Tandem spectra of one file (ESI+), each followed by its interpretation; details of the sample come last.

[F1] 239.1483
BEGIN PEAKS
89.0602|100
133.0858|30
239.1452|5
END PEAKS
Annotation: Tentatively pentaethylene glycol, OCCOCCOCCOCCOCCO (C10H22O6, [M+H]+). Likely class: Organooxygen compounds. Retention 126 s.
Annotated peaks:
  m/z 89.0602 C4H9O2+
  m/z 133.0858 C6H13O3+
Possible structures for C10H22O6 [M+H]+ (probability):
  0.65 pentaethylene glycol, OCCOCCOCCOCCOCCO
  0.35 something else

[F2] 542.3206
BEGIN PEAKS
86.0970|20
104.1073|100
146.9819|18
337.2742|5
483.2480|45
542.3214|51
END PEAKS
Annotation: Ion C26H50NNaO7P+, likely [M+Na]+ of C26H50NO7P; structure open. Likely class: Glycerophospholipids. Retention 177 s.
Annotated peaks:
  m/z 86.0970 C5H12N+
  m/z 104.1073 C5H14NO+
  m/z 146.9819 C2H5NaO4P+
  m/z 337.2742 C21H37O3+
  m/z 483.2480 C23H41NaO7P+ loss of C3H9N
  m/z 542.3214 C26H50NNaO7P+ (precursor)

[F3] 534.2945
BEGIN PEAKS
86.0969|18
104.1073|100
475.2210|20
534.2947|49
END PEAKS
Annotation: Probably LPC 16:0, C24H50NO7P, as [M+K]+. Retention 181 s.
Annotated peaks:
  m/z 86.0969 C5H12N+
  m/z 104.1073 C5H14NO+
  m/z 475.2210 C21H41KO7P+ loss of C3H9N
  m/z 534.2947 C24H50KNO7P+ (precursor)

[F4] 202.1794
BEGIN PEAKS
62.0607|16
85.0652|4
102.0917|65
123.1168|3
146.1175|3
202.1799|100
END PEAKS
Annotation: [M+H]+ of C11H23NO2; a weak lead is 4-Hydroxy-1-(2-hydroxyethyl)-2,2,6,6-tetramethylpiperidine, CC1(C)CC(O)CC(C)(C)N1CCO or something close to it. Likely class: Piperidines. Retention 191 s.
Annotated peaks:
  m/z 62.0607 C2H8NO+
  m/z 85.0652 C5H9O+
  m/z 102.0917 C5H12NO+
  m/z 123.1168 C9H15+ loss of C2H9NO2
  m/z 146.1175 C7H16NO2+ loss of C4H8
  m/z 202.1799 C11H24NO2+ (precursor)
Possible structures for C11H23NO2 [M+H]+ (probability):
  0.39 4-Hydroxy-1-(2-hydroxyethyl)-2,2,6,6-tetramethylpiperidine, CC1(C)CC(O)CC(C)(C)N1CCO
  0.04 1-(2-hydroxyethyl)-2,2,5,6-tetramethylpiperidin-4-ol, CC1C(O)CC(C)(C)N(CCO)C1C
  0.04 1-(2-hydroxyethyl)-2,2,5,5-tetramethylpiperidin-4-ol, CC1(C)CN(CCO)C(C)(C)CC1O
  0.53 something else

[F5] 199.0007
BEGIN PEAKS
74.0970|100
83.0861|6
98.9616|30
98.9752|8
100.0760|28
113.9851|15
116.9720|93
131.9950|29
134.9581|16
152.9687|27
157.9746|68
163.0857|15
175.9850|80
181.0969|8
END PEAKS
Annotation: Likely inorganic or metal-containing ion. Retention 135 s.

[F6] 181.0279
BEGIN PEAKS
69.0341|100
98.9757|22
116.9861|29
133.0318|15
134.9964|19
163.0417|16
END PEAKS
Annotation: Likely calcium adduct ion: CaC6H9N2O2+. This scan alone may not settle the call. Retention 203 s.

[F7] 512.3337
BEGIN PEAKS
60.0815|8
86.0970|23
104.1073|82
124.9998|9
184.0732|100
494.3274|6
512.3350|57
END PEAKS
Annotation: Tentatively the lipid LPC 16:0;O (C24H50NO8P, [M+H]+). Retention 149 s.
Annotated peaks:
  m/z 60.0815 C3H10N+
  m/z 86.0970 C5H12N+
  m/z 104.1073 C5H14NO+
  m/z 124.9998 C2H6O4P+
  m/z 184.0732 C5H15NO4P+
  m/z 512.3350 C24H51NO8P+ (precursor)

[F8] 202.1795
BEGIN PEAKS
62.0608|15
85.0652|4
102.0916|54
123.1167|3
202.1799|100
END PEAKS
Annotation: [M+H]+ of C11H23NO2; a weak lead is 4-Hydroxy-1-(2-hydroxyethyl)-2,2,6,6-tetramethylpiperidine, CC1(C)CC(O)CC(C)(C)N1CCO or something close to it. Likely class: Piperidines. Retention 166 s.
Annotated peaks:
  m/z 62.0608 C2H8NO+
  m/z 85.0652 C5H9O+
  m/z 102.0916 C5H12NO+
  m/z 123.1167 C9H15+ loss of C2H9NO2
  m/z 202.1799 C11H24NO2+ (precursor)
Possible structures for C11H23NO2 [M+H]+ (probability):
  0.39 4-Hydroxy-1-(2-hydroxyethyl)-2,2,6,6-tetramethylpiperidine, CC1(C)CC(O)CC(C)(C)N1CCO
  0.04 1-(2-hydroxyethyl)-2,2,5,6-tetramethylpiperidin-4-ol, CC1C(O)CC(C)(C)N(CCO)C1C
  0.04 1-(2-hydroxyethyl)-2,2,5,5-tetramethylpiperidin-4-ol, CC1(C)CN(CCO)C(C)(C)CC1O
  0.53 something else

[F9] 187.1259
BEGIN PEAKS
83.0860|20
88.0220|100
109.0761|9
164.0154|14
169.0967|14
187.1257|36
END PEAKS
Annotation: Ion C9H19N2S+, likely [M+H]+ of C9H18N2S; structure open. Retention 116 s.
Annotated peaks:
  m/z 83.0860 C6H11+
  m/z 88.0220 C3H6NS+ loss of C6H13N
  m/z 109.0761 C6H9N2+ loss of C3H10S
  m/z 187.1257 C9H19N2S+ (precursor)
Possible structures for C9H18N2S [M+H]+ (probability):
  0.06 N,4-diethyl-4-methyl-1,3-thiazinan-2-imine, CCN=C1NC(C)(CC)CCS1
  0.05 3-cyclohexyl-1,1-dimethylthiourea, CN(C)C(=S)NC1CCCCC1
  0.03 CSCC(N)=NC1CCCCC1 (in silico)
  0.86 something else

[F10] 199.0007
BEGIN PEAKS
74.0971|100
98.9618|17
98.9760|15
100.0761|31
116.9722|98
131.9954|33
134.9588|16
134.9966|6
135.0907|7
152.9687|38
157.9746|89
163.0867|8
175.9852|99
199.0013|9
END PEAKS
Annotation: Likely inorganic or metal-containing ion. Retention 163 s.

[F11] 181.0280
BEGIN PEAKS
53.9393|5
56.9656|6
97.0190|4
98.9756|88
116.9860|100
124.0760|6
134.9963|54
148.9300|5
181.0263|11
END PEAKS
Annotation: Likely inorganic or metal-containing ion. Retention 135 s.

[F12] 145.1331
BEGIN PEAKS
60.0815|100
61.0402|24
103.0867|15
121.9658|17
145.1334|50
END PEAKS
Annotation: [M+H]+ of C7H16N2O; a weak lead is 1,3-Dipropan-2-ylurea, CC(C)NC(=O)NC(C)C or something close to it. Likely class: Organic carbonic acids and derivatives. Retention 168 s.
Annotated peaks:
  m/z 60.0815 C3H10N+ loss of C4H7NO
  m/z 103.0867 C4H11N2O+ loss of C3H6
  m/z 145.1334 C7H17N2O+ (precursor)
Possible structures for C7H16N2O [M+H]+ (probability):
  0.40 1,3-Dipropan-2-ylurea, CC(C)NC(=O)NC(C)C
  0.60 something else

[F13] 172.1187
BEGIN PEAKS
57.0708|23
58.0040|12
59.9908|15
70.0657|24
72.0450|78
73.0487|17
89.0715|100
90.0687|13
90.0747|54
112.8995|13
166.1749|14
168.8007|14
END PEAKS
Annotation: By mass alone: 89.0715 C3H9N2O+. No confident formula. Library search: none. Retention 168 s.

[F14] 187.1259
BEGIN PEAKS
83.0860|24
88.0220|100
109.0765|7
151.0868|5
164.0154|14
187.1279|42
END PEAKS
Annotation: Ion formula probably C9H19N2S+. Retention 136 s.
Annotated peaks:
  m/z 83.0860 C6H11+
  m/z 88.0220 C3H6NS+ loss of C6H13N
  m/z 109.0765 C6H9N2+ loss of C3H10S
  m/z 187.1279 C9H19N2S+ (precursor)
Possible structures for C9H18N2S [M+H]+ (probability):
  0.07 3-butyl-2,3,6,7-tetrahydro-1,4-thiazepin-5-amine, CCCCC1CSCCC(N)=N1
  0.04 N-ethyl-4-propan-2-yl-1,3-thiazinan-2-imine, CCN=C1NC(C(C)C)CCS1
  0.03 CSCC(N)=NC1CCCCC1 (in silico)
  0.86 something else

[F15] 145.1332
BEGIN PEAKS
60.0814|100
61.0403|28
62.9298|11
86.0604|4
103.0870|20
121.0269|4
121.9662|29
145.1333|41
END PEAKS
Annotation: [M+H]+ of C7H16N2O; a weak lead is 1,3-Dipropan-2-ylurea, CC(C)NC(=O)NC(C)C or something close to it. Likely class: Organic carbonic acids and derivatives. Retention 115 s.
Annotated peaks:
  m/z 60.0814 C3H10N+ loss of C4H7NO
  m/z 86.0604 C4H8NO+ loss of C3H9N
  m/z 103.0870 C4H11N2O+ loss of C3H6
  m/z 145.1333 C7H17N2O+ (precursor)
Possible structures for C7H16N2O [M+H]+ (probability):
  0.40 1,3-Dipropan-2-ylurea, CC(C)NC(=O)NC(C)C
  0.60 something else

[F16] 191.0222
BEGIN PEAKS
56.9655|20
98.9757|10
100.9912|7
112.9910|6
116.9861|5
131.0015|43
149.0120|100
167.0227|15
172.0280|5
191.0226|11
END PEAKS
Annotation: Likely calcium adduct ion: CaC5H11O5+. Retention 139 s.

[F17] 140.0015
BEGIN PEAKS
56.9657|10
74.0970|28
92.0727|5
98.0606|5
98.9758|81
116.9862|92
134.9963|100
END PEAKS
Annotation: Likely inorganic or metal-containing ion. Retention 181 s.

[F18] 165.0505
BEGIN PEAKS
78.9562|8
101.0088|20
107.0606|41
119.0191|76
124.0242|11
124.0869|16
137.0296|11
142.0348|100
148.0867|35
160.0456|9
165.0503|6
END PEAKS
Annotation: Likely magnesium adduct ion: MgC6H9N2O2+. Retention 166 s.

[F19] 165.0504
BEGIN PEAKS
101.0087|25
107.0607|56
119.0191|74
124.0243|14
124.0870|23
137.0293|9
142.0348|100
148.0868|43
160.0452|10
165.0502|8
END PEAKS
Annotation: Likely magnesium adduct ion: MgC6H9N2O2+. Retention 193 s.

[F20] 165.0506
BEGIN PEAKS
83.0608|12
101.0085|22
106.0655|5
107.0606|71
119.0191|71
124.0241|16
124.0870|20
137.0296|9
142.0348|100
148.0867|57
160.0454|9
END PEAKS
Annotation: Likely magnesium adduct ion: MgC6H9N2O2+. Retention 139 s.

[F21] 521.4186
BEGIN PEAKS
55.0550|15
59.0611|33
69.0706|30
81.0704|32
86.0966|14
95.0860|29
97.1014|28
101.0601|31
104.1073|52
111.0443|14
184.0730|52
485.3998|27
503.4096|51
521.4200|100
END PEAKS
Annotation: Mass differences fit H2O to 503.4096, 2 H2O to 485.3998. By mass alone: 111.0443 C6H7O2+, 104.1073 C5H14NO+, 101.0601 C5H9O2+, 97.1014 C7H13+, 95.0860 C7H11+, 86.0966 C5H12N+, 81.0704 C6H9+, 69.0706 C5H9+. No confident formula. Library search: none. Retention 109 s.

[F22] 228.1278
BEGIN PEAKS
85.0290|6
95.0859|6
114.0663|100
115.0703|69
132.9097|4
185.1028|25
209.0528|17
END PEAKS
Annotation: By mass alone: 95.0859 C7H11+. No confident formula. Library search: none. Retention 172 s.

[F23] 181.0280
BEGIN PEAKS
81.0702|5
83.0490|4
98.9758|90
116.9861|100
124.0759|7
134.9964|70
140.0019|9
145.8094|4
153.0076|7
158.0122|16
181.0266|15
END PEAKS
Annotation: Likely calcium adduct ion: CaC6H9N2O2+. Retention 162 s.

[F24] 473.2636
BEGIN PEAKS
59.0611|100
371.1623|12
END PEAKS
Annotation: Ion formula probably C26H37N2O6+. Retention 122 s.
Annotated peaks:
  m/z 59.0611 C2H7N2+

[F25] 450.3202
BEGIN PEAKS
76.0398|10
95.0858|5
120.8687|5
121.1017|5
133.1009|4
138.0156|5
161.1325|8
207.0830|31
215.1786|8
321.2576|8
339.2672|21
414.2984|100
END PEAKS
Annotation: Ion formula probably C26H44NO5+. Another ion of the same compound would help confirm this. Retention 203 s.

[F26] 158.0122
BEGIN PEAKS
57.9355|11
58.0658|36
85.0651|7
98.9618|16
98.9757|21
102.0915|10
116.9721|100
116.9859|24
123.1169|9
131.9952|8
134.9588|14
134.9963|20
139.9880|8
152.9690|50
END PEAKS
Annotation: Likely inorganic or metal-containing ion. Retention 153 s.

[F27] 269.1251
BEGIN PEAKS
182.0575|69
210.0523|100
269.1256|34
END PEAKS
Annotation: Ion C14H18N2NaO2+, likely [M+Na]+ of C14H18N2O2; structure open. This scan alone may not settle the call. Retention 187 s.
Annotated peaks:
  m/z 182.0575 C10H9NNaO+ loss of C4H9NO
  m/z 210.0523 C11H9NNaO2+ loss of C3H9N
  m/z 269.1256 C14H18N2NaO2+ (precursor)
Possible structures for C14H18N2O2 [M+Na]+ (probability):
  0.26 Quinterenol, CC(C)NCC(O)c1ccc(O)c2ncccc12
  0.74 something else

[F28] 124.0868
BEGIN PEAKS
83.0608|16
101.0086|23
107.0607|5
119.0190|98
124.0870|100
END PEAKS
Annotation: Ion formula probably C6H10N3+. May be an in-source fragment. Retention 159 s.

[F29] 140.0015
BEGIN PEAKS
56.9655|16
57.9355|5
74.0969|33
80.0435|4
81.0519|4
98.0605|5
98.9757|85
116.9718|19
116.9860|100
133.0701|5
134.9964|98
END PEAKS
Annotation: Likely inorganic or metal-containing ion. Retention 135 s.

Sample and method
Organism: Homo sapiens
Acquired on: Q-Exactive HF
Study design: Metabolomic and lipidomic profiling of samples from people taking part in intensive mindfulness training retreats. Samples were collected before and after the training to look for molecular changes linked to mindfulness.
This injection: treatment: after mindfulness training; time: after training
Data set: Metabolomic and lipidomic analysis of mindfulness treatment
